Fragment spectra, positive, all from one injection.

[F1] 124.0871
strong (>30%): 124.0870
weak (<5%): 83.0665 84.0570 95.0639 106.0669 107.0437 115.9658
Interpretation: Composition C6H10N3+; not identified further. This scan alone may not settle the call. RT 8.0 min.

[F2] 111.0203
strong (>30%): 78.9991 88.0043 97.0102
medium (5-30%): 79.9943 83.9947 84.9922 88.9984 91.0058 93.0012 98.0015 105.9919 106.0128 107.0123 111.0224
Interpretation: Ion formula probably C2H8O3P+. This scan alone may not settle the call. Much of the strong signal is not assigned to this ion. RT 8.7 min.

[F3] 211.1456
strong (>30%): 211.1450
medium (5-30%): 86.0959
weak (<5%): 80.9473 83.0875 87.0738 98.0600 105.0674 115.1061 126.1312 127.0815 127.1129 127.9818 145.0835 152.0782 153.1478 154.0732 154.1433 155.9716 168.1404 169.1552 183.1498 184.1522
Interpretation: Ion formula probably C11H19N2O2+. Likely class: Carboxylic acids and derivatives. Estimated probability 0.69. RT 7.0 min.
Peaks: 86.0959 C5H12N+; 98.0600 C5H8NO+; 127.1129 C8H15O+ (loss of C3H4N2O); 183.1498 C10H19N2O+ (loss of CO); 211.1450 precursor

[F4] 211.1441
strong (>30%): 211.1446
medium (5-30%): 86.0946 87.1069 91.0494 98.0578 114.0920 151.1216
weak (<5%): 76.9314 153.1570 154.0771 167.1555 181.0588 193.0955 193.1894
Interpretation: Likely formula C11H18N2O2 ([M+H]+, ion C11H19N2O2+). RT 8.1 min.

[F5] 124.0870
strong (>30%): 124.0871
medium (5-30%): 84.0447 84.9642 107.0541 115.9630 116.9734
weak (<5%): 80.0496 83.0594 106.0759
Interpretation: Composition C6H10N3+; not identified further. This scan alone may not settle the call. RT 7.0 min.

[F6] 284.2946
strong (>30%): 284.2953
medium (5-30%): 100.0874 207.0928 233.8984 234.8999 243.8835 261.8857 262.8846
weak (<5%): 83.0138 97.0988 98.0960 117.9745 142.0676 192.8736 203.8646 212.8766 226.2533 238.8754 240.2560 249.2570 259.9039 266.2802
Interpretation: Composition C18H38NO+; not identified further. RT 7.8 min.

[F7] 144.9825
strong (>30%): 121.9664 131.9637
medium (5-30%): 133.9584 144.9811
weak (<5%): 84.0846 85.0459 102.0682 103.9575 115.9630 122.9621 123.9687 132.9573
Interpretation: Likely inorganic or metal-containing ion. Estimated probability 0.80. RT 9.4 min.

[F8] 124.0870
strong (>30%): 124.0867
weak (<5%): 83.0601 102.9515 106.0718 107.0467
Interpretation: Composition C6H10N3+; not identified further. RT 8.7 min.

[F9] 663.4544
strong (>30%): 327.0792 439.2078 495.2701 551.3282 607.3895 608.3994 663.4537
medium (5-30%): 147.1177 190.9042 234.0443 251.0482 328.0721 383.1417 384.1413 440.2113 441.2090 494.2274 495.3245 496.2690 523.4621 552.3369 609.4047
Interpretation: Tentatively Tris(2,4-di-tert-butylphenyl)phosphate, CC(C)(C)c1ccc(OP(=O)(Oc2ccc(C(C)(C)C)cc2C(C)(C)C)Oc2ccc(C(C)(C)C)cc2C(C)(C)C)c(C(C)(C)C)c1 (C42H63O4P, [M+H]+). Estimated probability 0.50. RT 8.7 min.
Possible structures for C42H63O4P [M+H]+ (probability): 50% Tris(2,4-di-tert-butylphenyl)phosphate, CC(C)(C)c1ccc(OP(=O)(Oc2ccc(C(C)(C)C)cc2C(C)(C)C)Oc2ccc(C(C)(C)C)cc2C(C)(C)C)c(C(C)(C)C)c1; 6% tris(3,4-ditert-butylphenyl) phosphate, CC(C)(C)c1ccc(OP(=O)(Oc2ccc(C(C)(C)C)c(C(C)(C)C)c2)Oc2ccc(C(C)(C)C)c(C(C)(C)C)c2)cc1C(C)(C)C; 5% tris(3,5-ditert-butylphenyl) phosphate, CC(C)(C)c1cc(OP(=O)(Oc2cc(C(C)(C)C)cc(C(C)(C)C)c2)Oc2cc(C(C)(C)C)cc(C(C)(C)C)c2)cc(C(C)(C)C)c1; 4% tris[4-(2,4,4-trimethylpentan-2-yl)phenyl] phosphate, CC(C)(C)CC(C)(C)c1ccc(OP(=O)(Oc2ccc(C(C)(C)CC(C)(C)C)cc2)Oc2ccc(C(C)(C)CC(C)(C)C)cc2)cc1; 35% not listed
Peaks: 147.1177 C11H15+; 383.1417 C22H24O4P+; 551.3282 C34H48O4P+; 552.3369 C34H49O4P+•; 607.3895 C38H56O4P+ (loss of C4H8); 608.3994 C38H57O4P+•; 663.4537 precursor

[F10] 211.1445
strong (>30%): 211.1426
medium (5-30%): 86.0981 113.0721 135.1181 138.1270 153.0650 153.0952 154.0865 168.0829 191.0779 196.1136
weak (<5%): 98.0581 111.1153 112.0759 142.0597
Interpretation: Likely formula C11H18N2O2 ([M+H]+, ion C11H19N2O2+). RT 9.2 min.

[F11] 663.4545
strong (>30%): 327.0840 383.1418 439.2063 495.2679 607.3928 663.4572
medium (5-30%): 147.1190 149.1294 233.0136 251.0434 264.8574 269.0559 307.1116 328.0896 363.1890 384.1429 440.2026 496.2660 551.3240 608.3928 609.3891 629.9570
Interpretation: Likely Tris(2,4-di-tert-butylphenyl)phosphate, CC(C)(C)c1ccc(OP(=O)(Oc2ccc(C(C)(C)C)cc2C(C)(C)C)Oc2ccc(C(C)(C)C)cc2C(C)(C)C)c(C(C)(C)C)c1 (C42H63O4P, [M+H]+). Estimated probability 0.76. RT 9.5 min.
Possible structures for C42H63O4P [M+H]+ (probability): 76% Tris(2,4-di-tert-butylphenyl)phosphate, CC(C)(C)c1ccc(OP(=O)(Oc2ccc(C(C)(C)C)cc2C(C)(C)C)Oc2ccc(C(C)(C)C)cc2C(C)(C)C)c(C(C)(C)C)c1; 24% not listed
Peaks: 307.1116 C23H15O+; 383.1418 C22H24O4P+; 439.2063 C26H32O4P+; 495.2679 C30H40O4P+; 551.3240 C34H48O4P+; 607.3928 C38H56O4P+ (loss of C4H8); 663.4572 precursor

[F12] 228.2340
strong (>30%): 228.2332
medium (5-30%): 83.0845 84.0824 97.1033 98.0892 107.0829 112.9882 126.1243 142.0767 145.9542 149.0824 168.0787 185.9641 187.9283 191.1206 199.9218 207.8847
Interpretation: Ion formula probably C14H30NO+. This scan alone may not settle the call. RT 6.2 min.

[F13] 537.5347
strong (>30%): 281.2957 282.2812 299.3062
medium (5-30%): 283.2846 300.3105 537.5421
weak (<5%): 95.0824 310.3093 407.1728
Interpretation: Composition C34H69N2O2+; not identified further. This scan alone may not settle the call. RT 7.4 min.

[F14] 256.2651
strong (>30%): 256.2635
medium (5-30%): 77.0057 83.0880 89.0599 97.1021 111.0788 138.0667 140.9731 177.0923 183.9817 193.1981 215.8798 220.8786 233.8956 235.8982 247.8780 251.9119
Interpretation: Ion formula probably C16H34NO+. This scan alone may not settle the call. Much of the strong signal is not assigned to this ion. RT 7.1 min.

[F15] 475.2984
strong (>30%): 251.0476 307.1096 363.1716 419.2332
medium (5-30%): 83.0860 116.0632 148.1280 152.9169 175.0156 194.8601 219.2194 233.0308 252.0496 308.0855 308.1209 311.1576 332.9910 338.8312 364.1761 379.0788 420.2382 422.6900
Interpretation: Ion formula probably C28H44O4P+. Estimated probability 0.87. RT 6.5 min.
Possible structures for C28H43O4P [M+H]+ (probability): 14% CC(C)(C)CC(C)(C)c1ccc(OP(=O)(O)Oc2ccc(C(C)(C)CC(C)(C)C)cc2)cc1; 6% bis(2,4-ditert-butylphenyl) hydrogen phosphate, CC(C)(C)c1ccc(OP(=O)(O)Oc2ccc(C(C)(C)C)cc2C(C)(C)C)c(C(C)(C)C)c1; 4% bis(4-tert-butylphenyl) 2-ethylhexyl phosphate, CCCCC(CC)COP(=O)(Oc1ccc(C(C)(C)C)cc1)Oc1ccc(C(C)(C)C)cc1; 4% bis(4-octylphenyl) hydrogen phosphate, CCCCCCCCc1ccc(OP(=O)(O)Oc2ccc(CCCCCCCC)cc2)cc1; 72% not listed
Peaks: 83.0860 C6H11+; 175.0156 C6H8O4P+; 307.1096 C16H20O4P+; 363.1716 C20H28O4P+; 419.2332 C24H36O4P+ (loss of C4H8)

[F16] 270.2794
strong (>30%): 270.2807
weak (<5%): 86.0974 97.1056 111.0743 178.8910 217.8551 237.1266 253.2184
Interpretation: Ion formula probably C17H36NO+. RT 6.8 min.

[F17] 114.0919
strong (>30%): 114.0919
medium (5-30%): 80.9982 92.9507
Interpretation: Ion formula probably C6H12NO+. RT 8.9 min.

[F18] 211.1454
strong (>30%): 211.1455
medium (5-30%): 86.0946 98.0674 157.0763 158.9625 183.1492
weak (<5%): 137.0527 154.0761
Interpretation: Composition C11H19N2O2+; not identified further. This scan alone may not settle the call. RT 6.5 min.

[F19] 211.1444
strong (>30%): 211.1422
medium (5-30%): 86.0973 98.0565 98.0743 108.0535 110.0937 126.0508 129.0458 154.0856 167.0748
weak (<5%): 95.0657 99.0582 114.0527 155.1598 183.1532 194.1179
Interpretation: Likely formula C11H18N2O2 ([M+H]+, ion C11H19N2O2+). RT 8.6 min.

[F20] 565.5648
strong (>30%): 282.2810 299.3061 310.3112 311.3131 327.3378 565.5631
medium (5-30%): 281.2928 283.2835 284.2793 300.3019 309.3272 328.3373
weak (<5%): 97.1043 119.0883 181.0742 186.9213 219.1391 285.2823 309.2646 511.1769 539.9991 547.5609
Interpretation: Likely N-[2-(hexadecanoylamino)ethyl]octadecanamide, CCCCCCCCCCCCCCCCCC(=O)NCCNC(=O)CCCCCCCCCCCCCCC or a close isomer (C36H72N2O2, [M+H]+). Estimated probability 0.72. RT 9.5 min.
Possible structures for C36H72N2O2 [M+H]+ (probability): 72% N-[2-(hexadecanoylamino)ethyl]octadecanamide, CCCCCCCCCCCCCCCCCC(=O)NCCNC(=O)CCCCCCCCCCCCCCC; 28% not listed
Peaks: 281.2928 C18H37N2+; 282.2810 C18H36NO+; 299.3061 C18H39N2O+; 309.3272 C20H41N2+; 310.3112 C20H40NO+; 327.3378 C20H43N2O+; 565.5631 precursor

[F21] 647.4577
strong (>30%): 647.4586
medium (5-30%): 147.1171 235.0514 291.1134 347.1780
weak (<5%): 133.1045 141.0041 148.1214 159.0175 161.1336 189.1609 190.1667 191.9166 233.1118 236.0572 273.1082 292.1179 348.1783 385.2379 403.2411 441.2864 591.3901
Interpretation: Likely formula C42H63O3P ([M+H]+, ion C42H64O3P+). This scan alone may not settle the call. Estimated probability 0.90. RT 9.4 min.
Possible structures for C42H63O3P [M+H]+ (probability): 30% Irgafos 168, CC(C)(C)c1ccc(OP(Oc2ccc(C(C)(C)C)cc2C(C)(C)C)Oc2ccc(C(C)(C)C)cc2C(C)(C)C)c(C(C)(C)C)c1; 6% tris(3,5-ditert-butylphenyl) phosphite, CC(C)(C)c1cc(OP(Oc2cc(C(C)(C)C)cc(C(C)(C)C)c2)Oc2cc(C(C)(C)C)cc(C(C)(C)C)c2)cc(C(C)(C)C)c1; 64% not listed
Peaks: 147.1171 C11H15+; 161.1336 C12H17+; 235.0514 C12H12O3P+; 291.1134 C16H20O3P+; 403.2411 C24H36O3P+; 647.4586 precursor

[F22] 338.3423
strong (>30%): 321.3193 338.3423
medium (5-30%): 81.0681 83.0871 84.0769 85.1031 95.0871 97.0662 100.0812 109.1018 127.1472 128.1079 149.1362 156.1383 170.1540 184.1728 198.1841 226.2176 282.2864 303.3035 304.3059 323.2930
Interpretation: Composition C22H44NO+; not identified further. RT 7.8 min.

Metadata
Species named by the depositors: Homo sapiens
MS platform: maXis
Extract: SPE, 100% methanol elution
Material: culture supernatant
Strain: Fusobacterium nucleatum CTI-03
Method: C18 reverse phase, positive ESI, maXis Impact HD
Medium: reinforced clostridial medium
Setting: anaerobic
Project: HMP cultures full set
Accession: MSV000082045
